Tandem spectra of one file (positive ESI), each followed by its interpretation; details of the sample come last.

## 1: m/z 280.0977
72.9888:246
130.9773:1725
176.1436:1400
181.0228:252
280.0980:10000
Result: C12H19NNaO3S+; most likely C12H19NO3S as [M+Na]+. No structure assigned. Estimated probability 0.70. Eluted at 143 s.
Peak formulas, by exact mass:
  280.0980 precursor
  176.1436 C12H18N+
  130.9773 C2H4NaO3S+
  72.9888 H2NaO3+

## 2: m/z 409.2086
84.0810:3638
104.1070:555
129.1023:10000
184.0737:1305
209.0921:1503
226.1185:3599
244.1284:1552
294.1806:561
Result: [M+H]+ of C19H28N4O6; probably Asp-Lys-Phe, NCCCCC(NC(=O)C(N)CC(=O)O)C(=O)NC(Cc1ccccc1)C(=O)O or a near isomer. Likely class: Polypeptides. Estimated probability 0.71. Eluted at 143 s.
Ranked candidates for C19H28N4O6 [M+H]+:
  Asp-Lys-Phe, NCCCCC(NC(=O)C(N)CC(=O)O)C(=O)NC(Cc1ccccc1)C(=O)O: 0.71
  none of these: 0.29
Peak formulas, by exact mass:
  294.1806 C15H24N3O3+
  244.1284 C10H18N3O4+
  226.1185 C10H16N3O3+
  209.0921 C10H13N2O3+
  129.1023 C6H13N2O+
  104.1070 C5H14NO+
  84.0810 C5H10N+

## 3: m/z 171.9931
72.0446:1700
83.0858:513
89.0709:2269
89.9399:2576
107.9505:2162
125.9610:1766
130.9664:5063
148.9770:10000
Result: Reads as inorganic or metal-containing ion. Estimated probability 0.80. Eluted at 144 s.

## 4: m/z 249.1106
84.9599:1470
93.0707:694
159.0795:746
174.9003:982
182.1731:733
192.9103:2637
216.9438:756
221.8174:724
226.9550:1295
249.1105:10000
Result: Reads as inorganic or metal-containing ion. This scan alone may not settle the call. Estimated probability 0.78. Eluted at 146 s.

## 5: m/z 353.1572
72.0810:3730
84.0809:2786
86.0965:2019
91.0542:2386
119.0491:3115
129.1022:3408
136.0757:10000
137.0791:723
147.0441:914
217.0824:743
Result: Fragments with one fitting formula: 136.0757 C8H10NO+, 129.1022 C6H13N2O+, 91.0542 C7H7+, 86.0965 C5H12N+, 84.0809 C5H10N+, 72.0810 C4H10N+. Possible markers: 136.0757 (tyrosine immonium), 91.0542 (benzyl or tropylium), 86.0965 (leucine or isoleucine immonium). Tentative formulas, best first: C14H21N6O5+ 0.17. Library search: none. Eluted at 152 s.

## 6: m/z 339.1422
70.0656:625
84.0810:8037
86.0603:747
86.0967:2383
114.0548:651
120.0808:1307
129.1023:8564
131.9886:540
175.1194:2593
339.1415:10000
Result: Fragments with one fitting formula: 129.1023 C6H13N2O+, 120.0808 C8H10N+, 114.0548 C5H8NO2+, 86.0967 C5H12N+, 86.0603 C4H8NO+, 84.0810 C5H10N+, 70.0656 C4H8N+. Possible markers: 120.0808 (phenylalanine immonium), 86.0967 (leucine or isoleucine immonium), 84.0810 (lysine or pipecolate immonium). Tentative formulas, best first: C13H19N6O5+ 0.09. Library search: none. Eluted at 154 s.

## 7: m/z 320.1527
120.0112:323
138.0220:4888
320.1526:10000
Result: Ion formula probably C14H26NO5S+. Estimated probability 0.59. Eluted at 157 s.
Ranked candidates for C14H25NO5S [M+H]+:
  CCC(CC)NC(=O)C(C)S(=O)(=O)CC1(CC(=O)O)CC1: 0.20
  CCC(C)(C)NC(=O)C(C)S(=O)(=O)CC1(CC(=O)O)CC1: 0.05
  COC(=O)CC1(CS(=O)(=O)C(C)C(=O)NC(C)(C)C)CC1: 0.03
  none of these: 0.72
Peak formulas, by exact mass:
  320.1526 precursor
  138.0220 C3H8NO3S+
  120.0112 C3H6NO2S+

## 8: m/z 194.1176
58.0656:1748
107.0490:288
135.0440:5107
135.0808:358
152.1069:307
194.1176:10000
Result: Tentatively (4-carboxyphenyl)methyl-trimethylazanium, C[N+](C)(C)Cc1ccc(C(=O)O)cc1 (C11H16NO2, [M]+). Estimated probability 0.56. Eluted at 158 s.
Ranked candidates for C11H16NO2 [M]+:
  (4-carboxyphenyl)methyl-trimethylazanium, C[N+](C)(C)Cc1ccc(C(=O)O)cc1: 0.56
  (3-carboxyphenyl)methyl-trimethylazanium, C[N+](C)(C)Cc1cccc(C(=O)O)c1: 0.06
  none of these: 0.38
Peak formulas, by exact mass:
  194.1176 precursor
  152.1069 C9H14NO+
  135.0808 C9H11O+
  135.0440 C8H7O2+
  107.0490 C7H7O+
  58.0656 C3H8N+

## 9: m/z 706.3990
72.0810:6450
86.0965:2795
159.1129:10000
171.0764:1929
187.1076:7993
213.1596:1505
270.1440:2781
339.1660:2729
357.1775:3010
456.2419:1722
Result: C30H56N7O12+; most likely C30H55N7O12 as [M+H]+. No structure assigned. Estimated probability 0.73. Eluted at 158 s.
Ranked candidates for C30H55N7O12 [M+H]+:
  CC(C)CC(NC(=O)C(NC(=O)C(CO)NC(=O)C(NC(=O)C(NC(=O)C(N)CO)C(C)C)C(C)O)C(C)C)C(=O)NC(C(=O)O)C(C)O (in silico): 0.17
  none of these: 0.83
Peak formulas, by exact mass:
  357.1775 C15H25N4O6+
  270.1440 C12H20N3O4+
  213.1596 C11H21N2O2+
  187.1076 C8H15N2O3+
  171.0764 C7H11N2O3+
  159.1129 C7H15N2O2+
  86.0965 C5H12N+
  72.0810 C4H10N+

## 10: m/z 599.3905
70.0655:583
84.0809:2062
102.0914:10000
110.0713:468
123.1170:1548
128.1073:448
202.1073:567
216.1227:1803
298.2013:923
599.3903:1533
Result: Tentative formulas, best first: C31H55N2O9+ 0.54. Under C31H55N2O9+: fragments: 298.2013 C16H28NO4+, 216.1227 C10H18NO4+, 202.1073 C9H16NO4+, 128.1073 C7H14NO+, 123.1170 C9H15+, 102.0914 C5H12NO+, 84.0809 C5H10N+, 70.0655 C4H8N+. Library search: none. Eluted at 158 s.

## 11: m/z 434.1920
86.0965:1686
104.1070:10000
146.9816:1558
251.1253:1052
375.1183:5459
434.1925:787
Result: A weak lead: LPC 9:1;O, C17H34NO8P, [M+Na]+. Estimated probability 0.51. Eluted at 160 s.
Peak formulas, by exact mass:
  434.1925 precursor
  375.1183 C14H25NaO8P+
  251.1253 C12H20NaO4+
  146.9816 C2H5NaO4P+
  104.1070 C5H14NO+
  86.0965 C5H12N+

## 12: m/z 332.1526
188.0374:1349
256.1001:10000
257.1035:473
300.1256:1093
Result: Ion formula probably C15H26NO5S+. Another ion of the same compound would help confirm this. Estimated probability 0.64. Eluted at 160 s.
Peak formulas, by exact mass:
  300.1256 C14H22NO4S+
  256.1001 C12H18NO3S+
  188.0374 C7H10NO3S+

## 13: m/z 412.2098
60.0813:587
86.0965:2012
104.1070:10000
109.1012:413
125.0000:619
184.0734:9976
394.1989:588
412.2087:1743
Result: A weak lead: LPC 9:1;O, C17H34NO8P, [M+H]+. Estimated probability 0.76. Eluted at 161 s.
Peak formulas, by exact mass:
  412.2087 precursor
  394.1989 C17H33NO7P+
  184.0734 C5H15NO4P+
  125.0000 C2H6O4P+
  109.1012 C8H13+
  104.1070 C5H14NO+
  86.0965 C5H12N+
  60.0813 C3H10N+

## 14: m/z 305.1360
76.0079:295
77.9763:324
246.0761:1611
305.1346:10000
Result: The ion is C15H22NaO5+. This scan alone may not settle the call. Eluted at 162 s.

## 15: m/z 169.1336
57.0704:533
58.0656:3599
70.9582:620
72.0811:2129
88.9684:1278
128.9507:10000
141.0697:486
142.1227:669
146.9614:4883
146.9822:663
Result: Ion formula probably C9H17N2O+. Another ion of the same compound would help confirm this. Some main peaks are unassigned, so the spectrum may be mixed. Eluted at 163 s.

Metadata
Sample origin: Mus musculus
Mass spectrometer: Q Exactive
Preparation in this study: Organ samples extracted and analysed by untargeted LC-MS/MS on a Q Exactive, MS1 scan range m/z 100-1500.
Material: heart
Sex: female
Title: ABX 3D Mouse Plates 22-28
